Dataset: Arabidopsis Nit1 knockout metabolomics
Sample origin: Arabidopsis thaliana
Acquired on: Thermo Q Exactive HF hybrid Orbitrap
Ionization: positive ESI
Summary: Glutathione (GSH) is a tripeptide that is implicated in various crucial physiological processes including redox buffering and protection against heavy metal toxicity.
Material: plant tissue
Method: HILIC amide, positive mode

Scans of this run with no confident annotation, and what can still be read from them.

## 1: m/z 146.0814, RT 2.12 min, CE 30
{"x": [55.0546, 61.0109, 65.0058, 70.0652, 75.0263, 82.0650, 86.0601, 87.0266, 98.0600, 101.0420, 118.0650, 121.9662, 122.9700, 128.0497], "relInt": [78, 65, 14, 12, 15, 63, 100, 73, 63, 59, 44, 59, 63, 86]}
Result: Best ion formula, uncertain: C6H12NO3+. The spectrum may be mixed.

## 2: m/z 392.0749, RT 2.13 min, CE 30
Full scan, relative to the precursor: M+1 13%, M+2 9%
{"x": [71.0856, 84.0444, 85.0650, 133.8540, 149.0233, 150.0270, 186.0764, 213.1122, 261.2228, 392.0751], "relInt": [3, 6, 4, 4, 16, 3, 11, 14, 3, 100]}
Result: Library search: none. Formula candidates: C16H19KNO8+, score 0.31. Small ions: 85.0650 C5H9O+, 84.0444 C4H6NO+, 71.0856 C5H11+. Often a marker: 84.0444 (glutamate or glutamine fragment); isomers are possible.

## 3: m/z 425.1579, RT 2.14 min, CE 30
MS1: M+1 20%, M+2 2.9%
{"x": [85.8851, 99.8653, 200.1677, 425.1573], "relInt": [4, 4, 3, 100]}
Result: The ion is C19H30KO8+. This ion alone may not settle the call.

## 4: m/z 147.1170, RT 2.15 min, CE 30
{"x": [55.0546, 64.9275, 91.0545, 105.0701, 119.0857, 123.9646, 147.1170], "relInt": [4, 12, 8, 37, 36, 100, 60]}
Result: Best ion formula, uncertain: C11H15+. The spectrum may be mixed.

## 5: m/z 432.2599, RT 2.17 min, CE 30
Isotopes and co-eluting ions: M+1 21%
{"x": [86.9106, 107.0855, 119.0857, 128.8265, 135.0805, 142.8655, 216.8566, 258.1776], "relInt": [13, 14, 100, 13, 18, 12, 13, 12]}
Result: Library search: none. Formula candidates: C21H38NO8+, score 0.53. If C21H38NO8+: fragments: 135.0805 C9H11O+, 119.0857 C9H11+, 107.0855 C8H11+.

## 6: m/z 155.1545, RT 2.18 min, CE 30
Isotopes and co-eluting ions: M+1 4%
{"x": [67.0544, 73.0762, 81.0701, 83.0856, 95.0493, 95.0858, 97.0652, 109.0649, 109.0761, 109.1013, 113.0961, 123.0443, 137.0965, 155.1544], "relInt": [5, 25, 2, 2, 5, 2, 2, 2, 9, 4, 1, 3, 2, 100], "label": ["C5H7+ loss of C4H12N2", "C3H9N2+ loss of C6H10", "C6H9+ loss of C3H10N2", "C6H11+ loss of C3H8N2", "", "C7H11+ loss of C2H8N2", "", "", "", "C8H13+ loss of CH6N2", "", "", "", "precursor"]}
Result: Ion C9H19N2+, likely [M+H]+ of C9H18N2; structure open. Likely class: Organonitrogen compounds. (p = 0.86).
Chance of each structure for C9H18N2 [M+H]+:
0.07 N'-cyclohexyl-N,N-dimethylmethanimidamide, CN(C)C=NC1CCCCC1
0.05 N'-cyclohexylpropanimidamide, CCC(N)=NC1CCCCC1
0.88 other

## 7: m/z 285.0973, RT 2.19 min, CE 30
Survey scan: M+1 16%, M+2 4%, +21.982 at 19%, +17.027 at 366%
{"x": [61.0287, 69.0337, 73.0286, 79.0544, 81.0336, 85.0285, 91.0391, 97.0286, 99.0441, 109.0285, 123.0442, 127.0391, 145.0497, 163.0604], "relInt": [8, 10, 4, 9, 4, 100, 10, 20, 4, 7, 43, 26, 38, 5], "label": ["C2H5O2+", "C4H5O+", "C3H5O2+", "C6H7+", "", "C4H5O2+", "C3H7O3+ loss of C10H10O4", "C5H5O2+ loss of C8H12O5", "C5H7O2+ loss of C8H10O5", "C6H5O2+ loss of C7H12O5", "C7H7O2+ loss of C6H10O5", "C6H7O3+ loss of C7H10O4", "C6H9O4+ loss of C7H8O3", "C6H11O5+ loss of C7H6O2"]}
Result: [M+H]+ of C13H16O7; a weak lead is Benzoyl-beta-D-glucoside, O=C(OC1OC(CO)C(O)C(O)C1O)c1ccccc1 or something close to it. Likely class: Organooxygen compounds. (p = 0.64).
Chance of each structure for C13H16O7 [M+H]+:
0.64 Benzoyl-beta-D-glucoside, O=C(OC1OC(CO)C(O)C(O)C1O)c1ccccc1
0.36 other

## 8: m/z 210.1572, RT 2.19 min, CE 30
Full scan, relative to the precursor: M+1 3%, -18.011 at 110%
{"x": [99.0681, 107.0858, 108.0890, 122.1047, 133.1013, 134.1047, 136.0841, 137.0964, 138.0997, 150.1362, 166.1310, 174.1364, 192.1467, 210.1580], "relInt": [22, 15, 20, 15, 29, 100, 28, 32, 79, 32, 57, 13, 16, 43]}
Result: The ion is C13H21O2+. The selected precursor is its M+1 isotope peak.
